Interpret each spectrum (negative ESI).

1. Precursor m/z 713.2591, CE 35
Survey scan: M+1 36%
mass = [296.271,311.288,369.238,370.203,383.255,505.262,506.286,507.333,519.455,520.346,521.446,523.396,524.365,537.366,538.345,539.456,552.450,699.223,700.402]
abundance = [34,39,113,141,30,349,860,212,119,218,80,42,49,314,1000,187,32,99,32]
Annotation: The ion is C40H41O12-. This scan alone may not settle the call. Much of the strong signal is not assigned to this ion. Eluted at 76.4 min.

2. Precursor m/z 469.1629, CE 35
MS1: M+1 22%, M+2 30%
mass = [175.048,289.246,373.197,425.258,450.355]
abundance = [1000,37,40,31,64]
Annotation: Candidate ion formulas, none certain: C22H25ClF3N4O2- (score 0.27, explains 45%). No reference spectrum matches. Eluted at 76.7 min.

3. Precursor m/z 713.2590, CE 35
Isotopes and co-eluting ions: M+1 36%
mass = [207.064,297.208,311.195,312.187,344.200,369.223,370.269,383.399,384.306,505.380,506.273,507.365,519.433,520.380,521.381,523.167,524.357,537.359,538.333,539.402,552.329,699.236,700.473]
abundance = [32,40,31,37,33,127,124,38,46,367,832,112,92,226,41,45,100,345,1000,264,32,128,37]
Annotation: The ion is C40H41O12-. This scan alone may not settle the call. Much of the strong signal is not assigned to this ion. Eluted at 76.4 min.

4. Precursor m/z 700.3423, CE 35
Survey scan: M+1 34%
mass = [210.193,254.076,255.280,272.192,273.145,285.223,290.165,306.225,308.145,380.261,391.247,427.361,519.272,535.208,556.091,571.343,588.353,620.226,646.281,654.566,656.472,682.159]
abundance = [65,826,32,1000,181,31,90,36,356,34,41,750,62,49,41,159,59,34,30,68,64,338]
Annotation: No confident formula. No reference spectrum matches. Eluted at 76.5 min.

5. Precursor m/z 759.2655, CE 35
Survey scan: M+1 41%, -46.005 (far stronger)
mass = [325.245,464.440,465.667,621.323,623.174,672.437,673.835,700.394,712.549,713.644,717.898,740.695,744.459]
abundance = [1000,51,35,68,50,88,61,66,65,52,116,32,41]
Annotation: Ion formula probably C41H43O14-. Another ion of the same compound would help confirm this. Much of the strong signal is not assigned to this ion. Eluted at 76.3 min.

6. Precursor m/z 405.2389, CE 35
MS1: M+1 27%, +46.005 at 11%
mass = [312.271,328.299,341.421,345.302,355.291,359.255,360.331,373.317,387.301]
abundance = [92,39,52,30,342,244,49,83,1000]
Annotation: The ion is C22H33N2O5-. This scan alone may not settle the call. Much of the strong signal is not assigned to this ion. Eluted at 76.7 min.

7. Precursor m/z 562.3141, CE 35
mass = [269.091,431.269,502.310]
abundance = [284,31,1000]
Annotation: Ion formula probably C27H49NO9P-. This scan alone may not settle the call. The spectrum may be mixed. Eluted at 76.7 min.

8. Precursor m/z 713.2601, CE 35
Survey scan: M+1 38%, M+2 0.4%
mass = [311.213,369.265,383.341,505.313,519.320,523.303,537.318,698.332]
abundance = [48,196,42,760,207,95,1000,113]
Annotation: The ion is C40H41O12-. This scan alone may not settle the call. Much of the strong signal is not assigned to this ion. Eluted at 76.2 min.

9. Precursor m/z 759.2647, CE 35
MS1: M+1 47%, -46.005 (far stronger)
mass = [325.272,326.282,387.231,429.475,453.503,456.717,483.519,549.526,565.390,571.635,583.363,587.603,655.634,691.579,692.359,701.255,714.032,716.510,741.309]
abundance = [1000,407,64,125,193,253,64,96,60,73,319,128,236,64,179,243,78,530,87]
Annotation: Ion formula probably C41H43O14-. Another ion of the same compound would help confirm this. Much of the strong signal is not assigned to this ion. Eluted at 76.4 min.

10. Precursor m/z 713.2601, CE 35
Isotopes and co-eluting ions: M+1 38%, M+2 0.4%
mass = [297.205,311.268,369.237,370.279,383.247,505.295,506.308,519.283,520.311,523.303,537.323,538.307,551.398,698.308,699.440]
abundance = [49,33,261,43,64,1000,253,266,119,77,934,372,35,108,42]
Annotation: The ion is C40H41O12-. This scan alone may not settle the call. Much of the strong signal is not assigned to this ion. Eluted at 76.3 min.

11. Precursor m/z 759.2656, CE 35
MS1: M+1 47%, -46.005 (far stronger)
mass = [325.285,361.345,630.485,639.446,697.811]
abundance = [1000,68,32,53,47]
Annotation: Ion formula probably C41H43O14-. Another ion of the same compound would help confirm this. Much of the strong signal is not assigned to this ion. Eluted at 76.3 min.

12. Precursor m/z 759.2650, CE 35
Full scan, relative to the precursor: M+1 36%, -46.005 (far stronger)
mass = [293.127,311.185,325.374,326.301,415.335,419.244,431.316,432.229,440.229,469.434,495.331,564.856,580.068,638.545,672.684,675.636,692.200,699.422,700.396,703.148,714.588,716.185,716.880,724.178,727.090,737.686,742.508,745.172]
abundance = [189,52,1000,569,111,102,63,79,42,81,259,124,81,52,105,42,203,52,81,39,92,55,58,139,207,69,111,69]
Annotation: Ion formula probably C41H43O14-. Another ion of the same compound would help confirm this. Much of the strong signal is not assigned to this ion. Eluted at 76.5 min.

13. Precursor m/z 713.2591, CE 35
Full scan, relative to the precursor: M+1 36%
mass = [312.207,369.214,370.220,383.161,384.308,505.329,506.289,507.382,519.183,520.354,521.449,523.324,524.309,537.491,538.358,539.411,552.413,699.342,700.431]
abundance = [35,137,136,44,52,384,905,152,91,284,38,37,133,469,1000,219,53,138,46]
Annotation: The ion is C40H41O12-. This scan alone may not settle the call. Much of the strong signal is not assigned to this ion. Eluted at 76.3 min.

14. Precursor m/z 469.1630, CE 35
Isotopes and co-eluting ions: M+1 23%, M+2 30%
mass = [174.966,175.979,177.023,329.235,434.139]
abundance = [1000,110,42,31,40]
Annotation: Candidate ion formulas, none certain: C22H25ClF3N4O2- (score 0.34, explains 66%). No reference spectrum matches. Eluted at 76.5 min.

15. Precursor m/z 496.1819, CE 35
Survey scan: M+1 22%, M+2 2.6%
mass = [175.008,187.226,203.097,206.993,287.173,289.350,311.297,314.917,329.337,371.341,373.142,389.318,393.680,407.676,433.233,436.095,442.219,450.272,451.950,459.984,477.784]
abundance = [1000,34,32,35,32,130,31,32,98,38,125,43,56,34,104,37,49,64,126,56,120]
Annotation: Candidate ion formulas, none certain: C19H36N3O6P2S- (score 0.23, explains 39%). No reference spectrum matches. Eluted at 76.7 min.

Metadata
Listed for the study as a whole: Petroselinum crispum, blank sample
Instrument: LTQ-FT (Thermo Fisher Scientific)
Sample metadata: organism: Petroselinum crispum; cultivar: Paramount; tissue: root; treatment: cultivation shelf grown, 34S labeled
Title: LC-MS analysis of parsley
